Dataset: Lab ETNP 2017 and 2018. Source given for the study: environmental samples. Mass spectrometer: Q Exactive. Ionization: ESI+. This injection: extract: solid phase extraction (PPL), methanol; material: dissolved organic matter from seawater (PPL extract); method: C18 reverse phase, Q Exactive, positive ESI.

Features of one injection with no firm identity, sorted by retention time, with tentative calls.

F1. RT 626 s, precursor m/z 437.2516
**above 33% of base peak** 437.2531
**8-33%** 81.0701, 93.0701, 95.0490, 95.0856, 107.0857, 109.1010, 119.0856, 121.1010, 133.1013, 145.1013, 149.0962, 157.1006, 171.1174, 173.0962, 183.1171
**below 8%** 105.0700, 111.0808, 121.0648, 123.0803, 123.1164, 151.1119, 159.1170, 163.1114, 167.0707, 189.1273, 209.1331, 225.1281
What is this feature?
Tentative composition C24H37O7+. This ion alone may not settle the call. Confidence 0.90.
Fragment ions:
437.2531 precursor
225.1281 C16H17O+
209.1331 C16H17+
189.1273 C13H17O+
183.1171 C14H15+
173.0962 C12H13O+
171.1174 C13H15+
167.0707 C9H11O3+
163.1114 C11H15O+
159.1170 C12H15+
157.1006 C12H13+
151.1119 C10H15O+
149.0962 C10H13O+
145.1013 C11H13+
133.1013 C10H13+
123.1164 C9H15+
123.0803 C8H11O+
121.1010 C9H13+
121.0648 C8H9O+
119.0856 C9H11+
111.0808 C7H11O+
109.1010 C8H13+
107.0857 C8H11+
105.0700 C8H9+
95.0856 C7H11+
95.0490 C6H7O+
93.0701 C7H9+
81.0701 C6H9+

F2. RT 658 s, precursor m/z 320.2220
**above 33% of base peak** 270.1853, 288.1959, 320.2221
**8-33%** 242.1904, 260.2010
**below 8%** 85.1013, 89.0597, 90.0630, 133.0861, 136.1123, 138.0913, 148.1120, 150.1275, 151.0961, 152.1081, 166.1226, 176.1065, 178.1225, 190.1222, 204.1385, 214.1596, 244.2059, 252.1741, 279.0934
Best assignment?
Likely formula C19H29NO3 ([M+H]+, ion C19H30NO3+). Confidence 0.86.
Fragment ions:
320.2221 precursor
288.1959 C18H26NO2+ loss of CH4O
270.1853 C18H24NO+ loss of CH6O2
260.2010 C17H26NO+ loss of C2H4O2
244.2059 C17H26N+ loss of C2H4O3
242.1904 C17H24N+ loss of C2H6O3
148.1120 C10H14N+

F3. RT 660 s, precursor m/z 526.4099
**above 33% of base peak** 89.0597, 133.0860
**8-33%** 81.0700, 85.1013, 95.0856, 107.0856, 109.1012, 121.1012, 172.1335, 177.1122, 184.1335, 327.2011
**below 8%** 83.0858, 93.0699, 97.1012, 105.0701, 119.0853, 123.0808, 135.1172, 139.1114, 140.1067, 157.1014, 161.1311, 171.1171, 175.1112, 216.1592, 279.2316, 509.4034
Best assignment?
Tentative composition C30H56NO6+. Confidence 0.72.
Fragment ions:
279.2316 C18H31O2+
216.1592 C11H22NO3+
184.1335 C10H18NO2+
175.1112 C12H15O+
172.1335 C9H18NO2+
171.1171 C13H15+
157.1014 C12H13+
140.1067 C8H14NO+
139.1114 C9H15O+
135.1172 C10H15+
123.0808 C8H11O+
121.1012 C9H13+
119.0853 C9H11+
109.1012 C8H13+
107.0856 C8H11+
105.0701 C8H9+
97.1012 C7H13+
95.0856 C7H11+
93.0699 C7H9+
85.1013 C6H13+
83.0858 C6H11+
81.0700 C6H9+

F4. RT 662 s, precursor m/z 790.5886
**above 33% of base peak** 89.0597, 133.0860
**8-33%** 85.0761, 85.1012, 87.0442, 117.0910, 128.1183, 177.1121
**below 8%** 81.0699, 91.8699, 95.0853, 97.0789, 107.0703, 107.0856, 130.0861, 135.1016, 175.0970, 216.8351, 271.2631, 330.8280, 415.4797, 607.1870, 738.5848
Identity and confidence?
Likely formula C39H80O14 ([M+NH4]+, ion C39H84NO14+). Confidence 0.81.
Fragment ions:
271.2631 C17H35O2+
177.1121 C8H17O4+
175.0970 C8H15O4+
133.0860 C6H13O3+
117.0910 C6H13O2+
107.0703 C4H11O3+
89.0597 C4H9O2+
87.0442 C4H7O2+
85.1012 C6H13+
Ranked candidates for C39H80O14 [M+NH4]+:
CCCCCCCCCCCCCOCCOCCOCCOCCOCCOCCOCCOCCOCCOCCOCCOCCOCCO: 45%
CC(C)CCCCCCCCCCOCCOCCOCCOCCOCCOCCOCCOCCOCCOCCOCCOCCOCCO: 5%
something else: 50%

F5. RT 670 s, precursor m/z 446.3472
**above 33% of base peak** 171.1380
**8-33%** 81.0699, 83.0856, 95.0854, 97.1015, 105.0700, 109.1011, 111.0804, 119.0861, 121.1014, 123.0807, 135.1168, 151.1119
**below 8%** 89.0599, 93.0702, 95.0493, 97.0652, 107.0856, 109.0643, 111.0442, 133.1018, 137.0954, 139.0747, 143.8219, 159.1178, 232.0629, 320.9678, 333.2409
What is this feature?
Tentative composition C24H48NO6+. Confidence 0.64.
Fragment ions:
171.1380 C10H19O2+
159.1178 C12H15+
151.1119 C10H15O+
139.0747 C8H11O2+
137.0954 C9H13O+
135.1168 C10H15+
133.1018 C10H13+
123.0807 C8H11O+
121.1014 C9H13+
119.0861 C9H11+
111.0804 C7H11O+
111.0442 C6H7O2+
109.1011 C8H13+
109.0643 C7H9O+
107.0856 C8H11+
105.0700 C8H9+
97.1015 C7H13+
97.0652 C6H9O+
95.0854 C7H11+
95.0493 C6H7O+
93.0702 C7H9+
83.0856 C6H11+
81.0699 C6H9+

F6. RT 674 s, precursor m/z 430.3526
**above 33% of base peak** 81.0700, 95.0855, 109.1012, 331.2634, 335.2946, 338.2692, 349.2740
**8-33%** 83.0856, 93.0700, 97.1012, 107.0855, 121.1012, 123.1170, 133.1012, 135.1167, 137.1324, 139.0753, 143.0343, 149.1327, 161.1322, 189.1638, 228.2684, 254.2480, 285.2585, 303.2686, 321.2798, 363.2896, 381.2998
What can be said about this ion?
The ion is C24H48NO5+. Confidence 1.00.
Fragment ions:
381.2998 C23H41O4+ loss of CH7NO
363.2896 C23H39O3+ loss of CH9NO2
349.2740 C22H37O3+ loss of C2H11NO2
335.2946 C22H39O2+ loss of C2H9NO3
331.2634 C22H35O2+ loss of C2H13NO3
321.2798 C21H37O2+
303.2686 C21H35O+
285.2585 C21H33+
254.2480 C16H32NO+
228.2684 C15H34N+
189.1638 C14H21+
161.1322 C12H17+
149.1327 C11H17+
143.0343 C6H7O4+
139.0753 C8H11O2+
137.1324 C10H17+
135.1167 C10H15+
133.1012 C10H13+
123.1170 C9H15+
121.1012 C9H13+
109.1012 C8H13+
107.0855 C8H11+
97.1012 C7H13+
95.0855 C7H11+
93.0700 C7H9+
83.0856 C6H11+
81.0700 C6H9+

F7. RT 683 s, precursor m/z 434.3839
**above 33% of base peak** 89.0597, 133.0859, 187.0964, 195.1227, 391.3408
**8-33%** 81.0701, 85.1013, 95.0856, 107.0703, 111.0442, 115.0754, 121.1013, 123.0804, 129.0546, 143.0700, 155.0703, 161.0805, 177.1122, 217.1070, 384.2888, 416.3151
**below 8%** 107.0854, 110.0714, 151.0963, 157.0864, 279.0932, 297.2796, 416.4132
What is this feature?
Tentative composition C24H52NO5+. Confidence 0.56.
Fragment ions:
391.3408 C22H47O5+ loss of C2H5N
195.1227 C8H19O5+
187.0964 C9H15O4+
161.0805 C7H13O4+
157.0864 C8H13O3+
155.0703 C8H11O3+
151.0963 C6H15O4+
143.0700 C7H11O3+
129.0546 C6H9O3+
123.0804 C8H11O+
121.1013 C9H13+
115.0754 C6H11O2+
111.0442 C6H7O2+
107.0854 C8H11+
107.0703 C4H11O3+
95.0856 C7H11+
85.1013 C6H13+
81.0701 C6H9+

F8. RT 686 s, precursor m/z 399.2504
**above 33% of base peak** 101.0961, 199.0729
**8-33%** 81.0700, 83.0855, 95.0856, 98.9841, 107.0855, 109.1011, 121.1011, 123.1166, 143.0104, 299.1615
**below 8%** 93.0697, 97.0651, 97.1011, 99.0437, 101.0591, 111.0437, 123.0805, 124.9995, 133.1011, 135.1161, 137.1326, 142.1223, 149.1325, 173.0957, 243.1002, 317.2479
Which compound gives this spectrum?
Likely Tri(butoxyethyl)phosphate, CCCCOCCOP(=O)(OCCOCCCC)OCCOCCCC (C18H39O7P, [M+H]+). Class: Organic phosphoric acids and derivatives. Confidence 0.88.
Fragment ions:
299.1615 C12H28O6P+ from *OP(=O)(OCCOCCCC)OCCOCCCC
243.1002 C8H20O6P+
199.0729 C6H16O5P+
173.0957 C12H13O+
149.1325 C11H17+
143.0104 C2H8O5P+
137.1326 C10H17+
135.1161 C10H15+
133.1011 C10H13+
124.9995 C2H6O4P+
123.1166 C9H15+
123.0805 C8H11O+
121.1011 C9H13+
111.0437 C6H7O2+
109.1011 C8H13+
107.0855 C8H11+
101.0961 C6H13O+ from *CCOCCCC
101.0591 C5H9O2+
99.0437 C5H7O2+
98.9841 H4O4P+
97.1011 C7H13+
97.0651 C6H9O+
95.0856 C7H11+
93.0697 C7H9+
83.0855 C6H11+
81.0700 C6H9+
Ranked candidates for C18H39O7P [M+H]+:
Tri(butoxyethyl)phosphate, CCCCOCCOP(=O)(OCCOCCCC)OCCOCCCC: 88%
something else: 12%

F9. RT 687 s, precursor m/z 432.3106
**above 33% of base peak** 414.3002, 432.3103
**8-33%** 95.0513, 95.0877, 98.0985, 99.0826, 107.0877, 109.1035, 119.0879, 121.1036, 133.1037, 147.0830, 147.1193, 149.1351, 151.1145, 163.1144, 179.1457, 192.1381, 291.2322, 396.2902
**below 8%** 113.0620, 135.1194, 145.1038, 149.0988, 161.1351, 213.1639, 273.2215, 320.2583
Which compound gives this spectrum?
The ion is C26H42NO4+. This scan alone may not settle the call. Confidence 0.97.
Fragment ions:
432.3103 precursor
414.3002 C26H40NO3+ loss of H2O
396.2902 C26H38NO2+ loss of 2 H2O
320.2583 C20H34NO2+
291.2322 C19H31O2+
273.2215 C19H29O+
213.1639 C16H21+
192.1381 C12H18NO+

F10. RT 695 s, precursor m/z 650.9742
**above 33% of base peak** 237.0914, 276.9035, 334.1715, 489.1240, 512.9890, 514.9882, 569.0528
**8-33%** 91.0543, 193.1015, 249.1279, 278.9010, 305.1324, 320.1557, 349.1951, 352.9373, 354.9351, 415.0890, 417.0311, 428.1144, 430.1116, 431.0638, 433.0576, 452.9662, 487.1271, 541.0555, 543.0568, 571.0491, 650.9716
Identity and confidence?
By mass alone: 91.0543 C7H7+.

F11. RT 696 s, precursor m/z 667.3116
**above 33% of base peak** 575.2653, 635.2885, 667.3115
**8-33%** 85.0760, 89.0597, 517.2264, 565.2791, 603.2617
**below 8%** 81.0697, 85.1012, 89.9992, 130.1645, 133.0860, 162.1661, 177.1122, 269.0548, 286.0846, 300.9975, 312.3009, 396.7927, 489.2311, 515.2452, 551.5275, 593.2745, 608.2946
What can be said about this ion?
By mass alone: 133.0860 C6H13O3+, 89.0597 C4H9O2+, 85.0760 C4H9N2+.

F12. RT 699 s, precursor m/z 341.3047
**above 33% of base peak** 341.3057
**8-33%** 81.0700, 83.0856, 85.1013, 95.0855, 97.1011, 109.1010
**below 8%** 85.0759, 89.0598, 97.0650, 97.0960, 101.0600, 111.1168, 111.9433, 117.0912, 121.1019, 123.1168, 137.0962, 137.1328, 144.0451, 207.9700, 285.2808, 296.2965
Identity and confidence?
Likely the lipid MG 18:0 (C21H42O4, [M+H-H2O]+). Confidence 0.70.
Fragment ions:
341.3057 precursor
137.1328 C10H17+
137.0962 C9H13O+
123.1168 C9H15+
121.1019 C9H13+
117.0912 C6H13O2+
111.1168 C8H15+
109.1010 C8H13+
101.0600 C5H9O2+
97.1011 C7H13+
97.0650 C6H9O+
95.0855 C7H11+
85.1013 C6H13+
83.0856 C6H11+
81.0700 C6H9+

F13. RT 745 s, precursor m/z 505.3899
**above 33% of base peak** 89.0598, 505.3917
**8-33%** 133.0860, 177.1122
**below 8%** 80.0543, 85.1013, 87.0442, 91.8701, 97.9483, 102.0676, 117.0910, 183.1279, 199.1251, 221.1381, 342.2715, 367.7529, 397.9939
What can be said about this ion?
By mass alone: 133.0860 C6H13O3+, 117.0910 C6H13O2+, 89.0598 C4H9O2+, 87.0442 C4H7O2+, 85.1013 C6H13+.

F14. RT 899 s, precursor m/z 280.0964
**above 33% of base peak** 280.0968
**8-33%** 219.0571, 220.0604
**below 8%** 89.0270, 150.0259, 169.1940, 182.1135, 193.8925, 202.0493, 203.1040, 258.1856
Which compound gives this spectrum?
Likely calcium adduct ion: CaC11H18N3O3+. Confidence 0.67.
